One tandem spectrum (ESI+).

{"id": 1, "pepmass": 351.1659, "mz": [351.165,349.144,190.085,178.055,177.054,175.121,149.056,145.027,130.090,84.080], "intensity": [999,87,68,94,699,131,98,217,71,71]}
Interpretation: Likely formula C16H22N4O5 ([M+H]+, ion C16H23N4O5+). A better scan would help confirm this. (p = 0.76). Observed at 1.4 min.
Chance of each structure for C16H22N4O5 [M+H]+: COc1cc(C=CC(=O)NC(CCCNC(=N)N)C(=O)O)ccc1O (in silico) 11%; COC(=Cc1ccc(O)cc1)C(=O)NC(=N)NCCCC(N)C(=O)O 4%; something else 85%
Assigned peaks: m/z 84.080 C5H10N+; m/z 149.056 C4H9N2O4+; m/z 177.054 C10H9O3+ (loss of C6H14N4O2); m/z 190.085 C11H12NO2+ (loss of C5H11N3O3); m/z 351.165 precursor

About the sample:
Species: Citrus sinensis
Acquired on: maXis 4G
Preparation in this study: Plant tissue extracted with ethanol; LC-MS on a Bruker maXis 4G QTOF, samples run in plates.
This injection: material: Leaf; strain: Parson Brown; genotype: rootstock: Sour Orange; hlb disease rating: 3; health: Sick
Title: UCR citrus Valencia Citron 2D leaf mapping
